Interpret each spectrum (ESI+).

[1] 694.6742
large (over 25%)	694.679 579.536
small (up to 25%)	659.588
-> Likely inorganic or metal-containing ion. (p = 0.80). RT = 514 s

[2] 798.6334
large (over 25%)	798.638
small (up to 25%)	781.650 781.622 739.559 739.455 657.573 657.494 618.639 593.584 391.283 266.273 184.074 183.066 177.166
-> Likely the lipid PC O-36:0 (C44H90NO7P, [M+Na]+). Another ion of the same compound would help confirm this. (p = 0.83). RT = 499 s.
Annotated peaks: 798.638 precursor | 739.559 C41H81NaO7P+ | 183.066 C9H11O4+

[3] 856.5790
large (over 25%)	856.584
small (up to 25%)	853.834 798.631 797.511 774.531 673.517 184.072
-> Ion C48H84NNaO8P+, likely [M+Na]+ of C48H84NO8P; structure open. Class: Glycerophospholipids. (p = 0.88). RT = 461 s.
Annotated peaks: 856.584 precursor | 797.511 C45H75NaO8P+

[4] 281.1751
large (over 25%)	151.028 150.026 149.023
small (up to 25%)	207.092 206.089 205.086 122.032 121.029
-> Best ion formula, uncertain: C16H25O4+. The call may need more than this one scan. Much of the strong signal is not assigned to this ion. RT = 666 s

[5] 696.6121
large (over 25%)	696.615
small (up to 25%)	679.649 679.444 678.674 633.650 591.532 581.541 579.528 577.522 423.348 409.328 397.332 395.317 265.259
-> Best ion formula, uncertain: C42H82NO6+. Class: Glycerolipids. (p = 0.90). RT = 542 s.
Annotated peaks: 696.615 precursor | 423.348 C26H47O4+ | 397.332 C24H45O4+ | 395.317 C24H43O4+

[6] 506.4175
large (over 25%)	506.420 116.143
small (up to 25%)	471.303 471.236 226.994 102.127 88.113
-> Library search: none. Formula: undetermined. By mass alone: 116.143 C7H18N+, 88.113 C5H14N+. RT = 734 s

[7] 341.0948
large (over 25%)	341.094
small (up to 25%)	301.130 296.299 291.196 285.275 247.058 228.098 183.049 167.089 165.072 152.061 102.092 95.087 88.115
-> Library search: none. Formula: undetermined. By mass alone: 102.092 C5H12NO+. RT = 549 s

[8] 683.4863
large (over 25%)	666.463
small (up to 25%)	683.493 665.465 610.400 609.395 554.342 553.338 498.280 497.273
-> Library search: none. Formula: undetermined. RT = 457 s

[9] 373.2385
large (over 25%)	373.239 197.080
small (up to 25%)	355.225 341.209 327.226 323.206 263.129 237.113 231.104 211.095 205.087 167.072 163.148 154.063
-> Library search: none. Formula candidates: C23H33O4+ (48% of fragment height). Assuming C23H33O4+: fragment formulas: 355.225 C23H31O3+, 263.129 C15H19O4+, 237.113 C13H17O4+, 205.087 C12H13O3+, 197.080 C10H13O4+, 163.148 C12H19+. RT = 567 s

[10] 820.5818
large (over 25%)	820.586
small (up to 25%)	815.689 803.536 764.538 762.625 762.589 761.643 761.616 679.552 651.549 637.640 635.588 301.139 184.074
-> Best ion formula, uncertain: C47H83NO8P+. RT = 504 s

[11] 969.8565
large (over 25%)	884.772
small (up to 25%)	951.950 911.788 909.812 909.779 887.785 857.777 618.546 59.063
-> Best ion formula, uncertain: C61H113N2O6+. Another ion of the same compound would help confirm this. (p = 0.52). RT = 643 s.
Annotated peaks: 909.779 C58H103NO6+• | 884.772 C56H102NO6+

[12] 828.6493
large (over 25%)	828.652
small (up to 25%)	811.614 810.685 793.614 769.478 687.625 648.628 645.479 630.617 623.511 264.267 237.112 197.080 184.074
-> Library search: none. Formula: undetermined. Mass differences fit H2O + NH3 to 793.614. RT = 499 s

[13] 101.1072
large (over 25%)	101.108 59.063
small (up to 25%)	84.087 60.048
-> Ion C5H13N2+, likely [M+H]+ of C5H12N2; structure open. RT = 493 s

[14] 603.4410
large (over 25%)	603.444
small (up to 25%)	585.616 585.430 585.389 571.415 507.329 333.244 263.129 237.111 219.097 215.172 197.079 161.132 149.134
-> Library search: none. Formula: undetermined. Mass differences fit H2O to 585.430. By mass alone: 161.132 C12H17+. RT = 598 s

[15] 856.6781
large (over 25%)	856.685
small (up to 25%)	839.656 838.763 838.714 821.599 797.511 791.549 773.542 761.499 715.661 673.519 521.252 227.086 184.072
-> Composition C49H95NO8P+; not identified further. RT = 533 s

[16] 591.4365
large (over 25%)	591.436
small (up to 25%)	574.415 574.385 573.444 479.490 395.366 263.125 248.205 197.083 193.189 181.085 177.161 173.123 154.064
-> Best ion formula, uncertain: C34H59N2O6+. (p = 0.52). RT = 598 s.
Annotated peaks: 591.436 precursor | 395.366 C29H47+ | 263.125 C10H19N2O6+ | 197.083 C13H11NO+• | 181.085 C10H13O3+ | 177.161 C8H21N2O2+

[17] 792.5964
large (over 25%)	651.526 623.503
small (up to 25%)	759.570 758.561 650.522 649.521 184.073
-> Ion C46H83NO7P+, likely [M+H]+ of C46H82NO7P; structure open. (p = 0.80). RT = 377 s.
Annotated peaks: 184.073 C5H15NO4P+

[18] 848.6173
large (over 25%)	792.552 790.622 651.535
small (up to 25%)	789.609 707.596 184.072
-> Best ion formula, uncertain: C49H87NO8P+. (p = 0.61). RT = 464 s.
Annotated peaks: 792.552 C45H79NO8P+ | 184.072 C5H15NO4P+

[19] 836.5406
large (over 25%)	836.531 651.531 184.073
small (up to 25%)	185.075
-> Best ion formula, uncertain: C46H79NO10P+. RT = 528 s

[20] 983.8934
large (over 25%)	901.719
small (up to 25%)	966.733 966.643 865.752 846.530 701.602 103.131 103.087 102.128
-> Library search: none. Formula: undetermined. By mass alone: 103.087 C4H11N2O+, 102.128 C6H16N+. RT = 615 s

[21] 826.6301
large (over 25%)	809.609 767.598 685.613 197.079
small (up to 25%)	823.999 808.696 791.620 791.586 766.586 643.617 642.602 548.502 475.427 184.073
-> Best ion formula, uncertain: C47H89NO8P+. (p = 0.76). RT = 489 s.
Annotated peaks: 809.609 C47H86O8P+ | 767.598 C45H84O7P+ | 685.613 C45H81O4+ | 643.617 C40H84O3P+ | 642.602 C39H80NO5+ | 548.502 C35H66NO3+ | 475.427 C28H60O3P+ | 184.073 C5H15NO4P+

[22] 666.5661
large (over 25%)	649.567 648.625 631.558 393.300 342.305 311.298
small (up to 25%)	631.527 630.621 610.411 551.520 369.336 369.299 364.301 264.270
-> Best ion formula, uncertain: C40H76NO6+. RT = 497 s

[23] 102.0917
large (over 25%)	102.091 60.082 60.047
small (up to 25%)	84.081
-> Best ion formula, uncertain: C5H12NO+. RT = 322 s

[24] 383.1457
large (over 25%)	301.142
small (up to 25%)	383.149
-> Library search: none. Formula candidates: C18H27N2O3S2+ (69% of fragment height). RT = 670 s

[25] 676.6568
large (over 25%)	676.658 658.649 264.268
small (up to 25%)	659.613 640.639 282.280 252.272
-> A weak lead: Cer 44:2;O2, C44H85NO3, [M+H]+. (p = 0.58). RT = 534 s.
Annotated peaks: 676.658 precursor | 658.649 C44H84NO2+ | 640.639 C44H82NO+ | 264.268 C18H34N+

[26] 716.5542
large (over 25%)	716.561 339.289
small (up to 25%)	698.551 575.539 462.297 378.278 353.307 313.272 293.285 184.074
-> Best ion formula, uncertain: C40H79NO7P+. (p = 0.54). RT = 443 s.
Annotated peaks: 716.561 precursor | 698.551 C40H77NO6P+ | 575.539 C38H71O3+ | 462.297 C23H45NO6P+ | 353.307 C22H41O3+ | 339.289 C21H39O3+ | 184.074 C5H15NO4P+

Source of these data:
Sample origin: Mus musculus
Study design: Tibialis anterior muscle from wild type mice and mdx/mTR mice, a model of muscular dystrophy, was profiled by metabolomics and shotgun lipidomics. The two genotype groups (6 mice each) are compared.
Material: tibialis anterior skeletal muscle
Method: positive mode
Health: muscular dystrophy model
Genotype: mdx/mTR mutant
Title: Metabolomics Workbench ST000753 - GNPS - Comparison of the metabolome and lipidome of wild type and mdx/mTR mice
